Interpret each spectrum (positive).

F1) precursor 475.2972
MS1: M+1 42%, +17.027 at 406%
strong: [307.109 [C16H20O4P+]]
very strong: [363.172 [C20H28O4P+],475.300 [C28H44O4P+ precursor],419.233 [C24H36O4P+]]
Annotation: Tentatively bis(2,4-ditert-butylphenyl) hydrogen phosphate, CC(C)(C)c1ccc(OP(=O)(O)Oc2ccc(C(C)(C)C)cc2C(C)(C)C)c(C(C)(C)C)c1 (C28H43O4P, [M+H]+). Class: Organic phosphoric acids and derivatives. (p = 0.58). Observed at 1.2 min. Collision energy 20.
Possible structures for C28H43O4P [M+H]+ (probability): bis(2,4-ditert-butylphenyl) hydrogen phosphate, CC(C)(C)c1ccc(OP(=O)(O)Oc2ccc(C(C)(C)C)cc2C(C)(C)C)c(C(C)(C)C)c1, p=0.58 | none of these, p=0.42

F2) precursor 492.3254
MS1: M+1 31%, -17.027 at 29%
weak: [492.327 [C28H47NO4P+ precursor]]
medium: [420.240,307.109 [C16H20O4P+],477.304]
strong: [476.301,364.177]
very strong: [475.299 [C28H44O4P+],363.172 [C20H28O4P+],419.236 [C24H36O4P+]]
Annotation: Likely bis(2,4-ditert-butylphenyl) hydrogen phosphate, CC(C)(C)c1ccc(OP(=O)(O)Oc2ccc(C(C)(C)C)cc2C(C)(C)C)c(C(C)(C)C)c1 (C28H43O4P, [M+NH4]+). Class: Organic phosphoric acids and derivatives. (p = 0.71). Observed at 1.3 min. Collision energy 20.
Possible structures for C28H43O4P [M+NH4]+ (probability): bis(2,4-ditert-butylphenyl) hydrogen phosphate, CC(C)(C)c1ccc(OP(=O)(O)Oc2ccc(C(C)(C)C)cc2C(C)(C)C)c(C(C)(C)C)c1, p=0.71 | none of these, p=0.29

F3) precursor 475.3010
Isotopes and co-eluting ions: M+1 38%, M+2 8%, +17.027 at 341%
strong: [307.110 [C16H20O4P+],364.175,420.240]
very strong: [363.173 [C20H28O4P+],419.235 [C24H36O4P+],475.297 [C28H44O4P+ precursor]]
Annotation: Tentatively bis(2,4-ditert-butylphenyl) hydrogen phosphate, CC(C)(C)c1ccc(OP(=O)(O)Oc2ccc(C(C)(C)C)cc2C(C)(C)C)c(C(C)(C)C)c1 (C28H43O4P, [M+H]+). Class: Organic phosphoric acids and derivatives. (p = 0.56). Observed at 1.3 min. Collision energy 20.
Possible structures for C28H43O4P [M+H]+ (probability): bis(2,4-ditert-butylphenyl) hydrogen phosphate, CC(C)(C)c1ccc(OP(=O)(O)Oc2ccc(C(C)(C)C)cc2C(C)(C)C)c(C(C)(C)C)c1, p=0.56 | none of these, p=0.44

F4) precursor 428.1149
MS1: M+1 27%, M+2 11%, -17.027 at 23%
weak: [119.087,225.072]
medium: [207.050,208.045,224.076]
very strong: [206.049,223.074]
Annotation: Ranked ion formulas (unconfirmed): C13H22N3O13+ 0.17; C17H22N3O8S+ 0.12. Observed at 1.6 min. Collision energy 20.

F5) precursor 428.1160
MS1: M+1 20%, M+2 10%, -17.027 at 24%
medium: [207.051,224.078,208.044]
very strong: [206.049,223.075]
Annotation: Ranked ion formulas (unconfirmed): C22H22NO6S+ 0.15; C20H23NNaO6S+ 0.09. Observed at 1.7 min. Collision energy 20.

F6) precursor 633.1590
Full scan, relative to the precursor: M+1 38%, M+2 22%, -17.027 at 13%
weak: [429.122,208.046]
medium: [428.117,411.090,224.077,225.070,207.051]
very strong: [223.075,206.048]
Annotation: Ranked ion formulas (unconfirmed): C28H29N2O15+ 0.11. Observed at 1.7 min. Collision energy 20.

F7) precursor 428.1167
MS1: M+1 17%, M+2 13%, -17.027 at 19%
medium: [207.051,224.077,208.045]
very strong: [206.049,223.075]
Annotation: Ranked ion formulas (unconfirmed): C22H22NO6S+ 0.26. Observed at 1.7 min. Collision energy 20.

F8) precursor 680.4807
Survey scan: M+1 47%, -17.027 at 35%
medium: [665.462,608.398,551.332 [C34H48O4P+]]
strong: [664.457,607.393 [C38H56O4P+]]
very strong: [663.455 [C42H64O4P+]]
Annotation: Best ion formula, uncertain: C42H67NO4P+. Another ion of the same compound would help confirm this. (p = 0.83). Observed at 1.7 min. Collision energy 20.

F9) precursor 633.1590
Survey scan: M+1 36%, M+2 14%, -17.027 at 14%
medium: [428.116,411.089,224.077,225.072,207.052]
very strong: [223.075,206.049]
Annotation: Ranked ion formulas (unconfirmed): C28H29N2O15+ 0.09. Observed at 1.8 min. Collision energy 20.

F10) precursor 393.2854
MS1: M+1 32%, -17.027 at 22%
weak: [378.266]
medium: [149.024 [C8H5O3+]]
strong: [377.263]
very strong: [376.260 [C21H34N3O3+]]
Annotation: Best ion formula, uncertain: C21H37N4O3+. (p = 0.64). Observed at 1.8 min. Collision energy 20.
Possible structures for C21H33N3O3 [M+NH4]+ (probability): CC(C)(C)C(=O)Nc1cc(NC(=O)C(C)(C)C)cc(NC(=O)C(C)(C)C)c1, p=0.25 | none of these, p=0.75

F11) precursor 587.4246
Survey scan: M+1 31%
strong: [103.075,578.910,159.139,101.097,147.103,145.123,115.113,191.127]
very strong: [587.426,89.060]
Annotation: Likely multiply charged ion. Another ion of the same compound would help confirm this. (p = 0.90). Observed at 1.8 min. Collision energy 20.

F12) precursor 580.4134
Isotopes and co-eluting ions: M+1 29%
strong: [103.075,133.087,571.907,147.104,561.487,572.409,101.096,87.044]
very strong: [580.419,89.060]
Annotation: Likely multiply charged ion. Another ion of the same compound would help confirm this. (p = 0.90). Observed at 1.8 min. Collision energy 20.

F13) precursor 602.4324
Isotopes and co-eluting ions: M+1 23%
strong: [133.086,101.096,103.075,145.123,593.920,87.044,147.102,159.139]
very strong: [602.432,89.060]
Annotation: Likely multiply charged ion. Another ion of the same compound would help confirm this. (p = 0.90). Observed at 1.8 min. Collision energy 20.

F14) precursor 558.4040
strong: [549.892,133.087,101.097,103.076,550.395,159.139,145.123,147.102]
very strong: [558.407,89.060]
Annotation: Likely multiply charged ion. Another ion of the same compound would help confirm this. (p = 0.90). Observed at 1.8 min. Collision energy 20.

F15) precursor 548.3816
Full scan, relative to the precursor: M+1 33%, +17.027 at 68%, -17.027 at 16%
medium: [103.075 [C5H11O2+],171.102 [C9H15O3+]]
strong: [257.175 [C14H25O4+],514.347,427.271,89.060 [C4H9O2+],532.357,343.248 [C19H35O5+]]
very strong: [513.344 [C28H49O8+],531.355 [C28H51O9+]]
Annotation: Best ion formula, uncertain: C28H54NO9+. (p = 0.68). Observed at 1.9 min. Collision energy 20.

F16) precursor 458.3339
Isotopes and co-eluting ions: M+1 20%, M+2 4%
strong: [441.307 [C21H45O9+],133.087 [C6H13O3+],147.103 [C7H15O3+],87.044 [C4H7O2+],101.097 [C6H13O+],101.060 [C5H9O2+],145.123 [C8H17O2+]]
very strong: [89.060 [C4H9O2+],103.076 [C5H11O2+],458.334 [C21H48NO9+ precursor]]
Annotation: Best ion formula, uncertain: C21H48NO9+. (p = 0.69). Observed at 2.0 min. Collision energy 20.
Possible structures for C21H44O9 [M+NH4]+ (probability): CCCCOCCOCCOCCOCCOCCOCCOCCOCCOC, p=0.18 | none of these, p=0.82

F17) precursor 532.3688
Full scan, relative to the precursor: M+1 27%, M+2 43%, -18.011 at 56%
strong: [147.103 [C7H15O3+],530.387,515.343 [C24H51O11+],177.113 [C8H17O4+],499.328,87.045 [C4H7O2+]]
very strong: [89.060 [C4H9O2+],532.371 [C24H54NO11+ precursor],133.087 [C6H13O3+],103.076 [C5H11O2+]]
Annotation: Likely formula C24H50O11 ([M+NH4]+, ion C24H54NO11+). Class: Organooxygen compounds. A better scan would help confirm this. (p = 0.90). Observed at 2.1 min. Collision energy 20.
Possible structures for C24H50O11 [M+NH4]+ (probability): COCCOCCOCCOCCOCCOCCOCCOCCOCCOCCOC(C)C, p=0.10 | none of these, p=0.90

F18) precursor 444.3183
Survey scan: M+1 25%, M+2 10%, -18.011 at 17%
medium: [87.044 [C4H7O2+],191.129 [C9H19O4+],428.294]
strong: [103.076 [C5H11O2+],133.086 [C6H13O3+],444.317 [C20H46NO9+ precursor],147.103 [C7H15O3+],101.060 [C5H9O2+]]
very strong: [89.060 [C4H9O2+],427.291 [C20H43O9+]]
Annotation: Likely formula C20H42O9 ([M+NH4]+, ion C20H46NO9+). Class: Organooxygen compounds. (p = 0.90). Observed at 2.1 min. Collision energy 20.

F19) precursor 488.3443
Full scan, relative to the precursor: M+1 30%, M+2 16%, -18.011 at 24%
medium: [486.363,87.044 [C4H7O2+]]
strong: [103.076 [C5H11O2+],471.317 [C22H47O10+],147.103 [C7H15O3+],457.280,229.143 [C12H21O4+]]
very strong: [89.060 [C4H9O2+],488.344 [C22H50NO10+ precursor],133.087 [C6H13O3+]]
Annotation: Likely formula C22H46O10 ([M+NH4]+, ion C22H50NO10+). Class: Organooxygen compounds. (p = 0.88). Observed at 2.1 min. Collision energy 20.

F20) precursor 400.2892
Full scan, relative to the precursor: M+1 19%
medium: [101.060 [C5H9O2+],161.118 [C8H17O3+]]
strong: [147.103 [C7H15O3+],133.087 [C6H13O3+],400.291 [C18H42NO8+ precursor],384.267,87.044 [C4H7O2+]]
very strong: [89.060 [C4H9O2+],383.264 [C18H39O8+],103.076 [C5H11O2+]]
Annotation: Likely formula C18H38O8 ([M+NH4]+, ion C18H42NO8+). Class: Organooxygen compounds. A better scan would help confirm this. (p = 0.79). Observed at 2.1 min. Collision energy 20.

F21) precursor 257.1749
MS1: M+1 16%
strong: [83.086 [C6H11+],107.087 [C8H11+],171.102 [C9H15O3+],189.113 [C9H17O4+],81.070 [C6H9+],87.044 [C4H7O2+]]
very strong: [69.070 [C5H9+],257.176 [C14H25O4+ precursor],97.102 [C7H13+],125.097 [C8H13O+]]
Annotation: Likely formula C14H24O4 ([M+H]+, ion C14H25O4+). (p = 0.84). Observed at 2.1 min. Collision energy 20.
Possible structures for C14H24O4 [M+H]+ (probability): 1,7-dioxacyclohexadecane-8,16-dione, O=C1CCCCCCCC(=O)OCCCCCO1, p=0.30 | 3,3-dimethyl-1,5-dioxacyclotetradecane-6,14-dione, CC1(C)COC(=O)CCCCCCCC(=O)OC1, p=0.24 | none of these, p=0.46

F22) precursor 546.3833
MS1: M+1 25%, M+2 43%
strong: [513.344,147.103 [C7H15O3+],531.354,257.175 [C14H25O4+],529.351,544.376]
very strong: [546.385 [C25H56NO11+ precursor],89.060 [C4H9O2+],133.087 [C6H13O3+],103.076 [C5H11O2+]]
Annotation: Likely formula C25H52O11 ([M+NH4]+, ion C25H56NO11+). Class: Organooxygen compounds. A better scan would help confirm this. (p = 0.90). Observed at 2.2 min. Collision energy 20.

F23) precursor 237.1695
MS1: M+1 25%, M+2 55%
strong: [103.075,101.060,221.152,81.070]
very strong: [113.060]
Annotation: Ranked ion formulas (unconfirmed): C11H25O5+ 0.29. Observed at 2.3 min. Collision energy 20.

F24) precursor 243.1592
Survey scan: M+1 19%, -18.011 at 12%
strong: [83.086 [C6H11+],81.070 [C6H9+],97.102 [C7H13+],93.070 [C7H9+]]
very strong: [69.070 [C5H9+],123.081 [C8H11O+],95.086 [C7H11+],243.157 [C13H23O4+ precursor],151.076]
Annotation: Likely formula C13H22O4 ([M+H]+, ion C13H23O4+). (p = 0.74). Observed at 2.3 min. Collision energy 20.

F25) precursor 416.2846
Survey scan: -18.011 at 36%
medium: [177.113 [C8H17O4+],400.263]
strong: [416.286 [C18H42NO9+ precursor],103.076 [C5H11O2+],397.280,147.103 [C7H15O3+],257.174]
very strong: [89.060 [C4H9O2+],399.260 [C18H39O9+],133.087 [C6H13O3+]]
Annotation: Likely formula C18H38O9 ([M+NH4]+, ion C18H42NO9+). (p = 0.75). Observed at 2.3 min. Collision energy 20.

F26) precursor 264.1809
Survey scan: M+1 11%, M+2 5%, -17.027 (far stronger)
medium: [107.086 [C8H11+],143.072 [C7H11O3+],230.147,69.070 [C5H9+]]
strong: [171.103 [C9H15O3+],83.086 [C6H11+],189.113 [C9H17O4+]]
very strong: [229.144 [C12H21O4+],125.097 [C8H13O+],97.101 [C7H13+]]
Annotation: [M+NH4]+ of C12H22O5; a weak lead is 9-(3-hydroxypropoxy)-9-oxononanoic acid, O=C(O)CCCCCCCC(=O)OCCCO or something close to it. (p = 0.52). Observed at 2.3 min. Collision energy 20.
Possible structures for C12H22O5 [M+NH4]+ (probability): 9-(3-hydroxypropoxy)-9-oxononanoic acid, O=C(O)CCCCCCCC(=O)OCCCO, p=0.31 | 9-(2-hydroxypropoxy)-9-oxononanoic acid, CC(O)COC(=O)CCCCCCCC(=O)O, p=0.19 | none of these, p=0.50

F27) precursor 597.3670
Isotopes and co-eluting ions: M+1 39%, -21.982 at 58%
medium: [303.171,306.190,181.106,103.076 [C5H11O2+],133.088]
strong: [305.186,597.367 [C33H49N4O6+ precursor],89.060,595.349]
very strong: [180.103 [C10H14NO2+]]
Annotation: Tentatively Stercobilinogen, CCC1C(=O)NC(Cc2[nH]c(Cc3[nH]c(CC4NC(=O)C(C)C4CC)c(C)c3CCC(=O)O)c(CCC(=O)O)c2C)C1C (C33H48N4O6, [M+H]+). Class: Tetrapyrroles and derivatives. (p = 0.69). Observed at 2.4 min. Collision energy 20.
Possible structures for C33H48N4O6 [M+H]+ (probability): Stercobilinogen, CCC1C(=O)NC(Cc2[nH]c(Cc3[nH]c(CC4NC(=O)C(C)C4CC)c(C)c3CCC(=O)O)c(CCC(=O)O)c2C)C1C, p=0.69 | none of these, p=0.31

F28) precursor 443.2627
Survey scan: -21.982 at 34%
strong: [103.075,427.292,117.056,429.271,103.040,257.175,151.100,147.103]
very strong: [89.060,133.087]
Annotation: Small ions: 89.060 C4H9O2+. Observed at 2.5 min. Collision energy 20.

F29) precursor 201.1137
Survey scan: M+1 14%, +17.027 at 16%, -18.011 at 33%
medium: [105.071 [C8H9+],151.076 [C9H11O2+],67.055 [C5H7+]]
strong: [81.070 [C6H9+],169.087 [C9H13O3+],187.097 [C9H15O4+],141.092 [C8H13O2+],79.054 [C6H7+]]
very strong: [123.081 [C8H11O+],95.086 [C7H11+]]
Annotation: Best ion formula, uncertain: C10H17O4+. A better scan would help confirm this. (p = 0.90). Observed at 2.6 min. Collision energy 20.

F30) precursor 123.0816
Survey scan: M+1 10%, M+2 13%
strong: [105.045,67.054 [C5H7+],123.083 [C8H11O+ precursor]]
very strong: [79.054 [C6H7+],95.086 [C7H11+]]
Annotation: Likely formula C8H10O ([M+H]+, ion C8H11O+). (p = 0.83). Observed at 2.6 min. Collision energy 20.
Possible structures for C8H10O [M+H]+ (probability): 1-Phenylethanol, CC(O)c1ccccc1, p=0.05 | 2-Phenylethanol, OCCc1ccccc1, p=0.04 | 2-Ethylphenol, CCc1ccccc1O, p=0.03 | none of these, p=0.88

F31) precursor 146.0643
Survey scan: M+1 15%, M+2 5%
strong: [87.027 [C4H7S+],101.043 [C5H9S+],133.054,98.061 [C5H8NO+],146.064 [C6H12NOS+ precursor]]
very strong: [82.065 [C5H8N+],65.006 [CH5OS+]]
Annotation: Tentatively 5-methylsulfinylpentyl nitrile, C[S+]([O-])CCCCC#N (C6H11NOS, [M+H]+). (p = 0.65). Observed at 2.6 min. Collision energy 20.
Possible structures for C6H11NOS [M+H]+ (probability): 5-methylsulfinylpentyl nitrile, C[S+]([O-])CCCCC#N, p=0.65 | none of these, p=0.35

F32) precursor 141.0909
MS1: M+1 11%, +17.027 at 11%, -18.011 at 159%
strong: [79.054 [C6H7+],97.066 [C6H9O+],67.054 [C5H7+],69.070 [C5H9+]]
very strong: [95.087 [C7H11+],81.070 [C6H9+]]
Annotation: Likely formula C8H12O2 ([M+H]+, ion C8H13O2+). (p = 0.76). Observed at 2.7 min. Collision energy 20.

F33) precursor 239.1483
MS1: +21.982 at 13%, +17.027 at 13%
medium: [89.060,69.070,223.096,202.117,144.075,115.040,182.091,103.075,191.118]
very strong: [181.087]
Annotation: Best ion formula, uncertain: C10H23O6+. A better scan would help confirm this. Some main peaks are unassigned, so the spectrum may be mixed. Observed at 2.7 min. Collision energy 20.

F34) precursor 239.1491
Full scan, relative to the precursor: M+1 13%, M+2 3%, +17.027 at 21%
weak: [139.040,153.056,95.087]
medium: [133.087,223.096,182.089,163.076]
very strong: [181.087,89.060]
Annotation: Ion formula C10H23O6+; adduct and structure open. A better scan would help confirm this. Some main peaks are unassigned, so the spectrum may be mixed. Observed at 2.8 min. Collision energy 20.

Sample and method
Source: Homo sapiens
Acquired on: Bruker Impact II QqTOF
Material: serum
Clinical group: compensated NAFLD-related cirrhosis
Method: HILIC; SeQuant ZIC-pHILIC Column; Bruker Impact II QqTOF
This injection: chromatography: HILIC; SeQuant ZIC-pHILIC Column
Title: Cirrhosis-related metabolomics study
Accession: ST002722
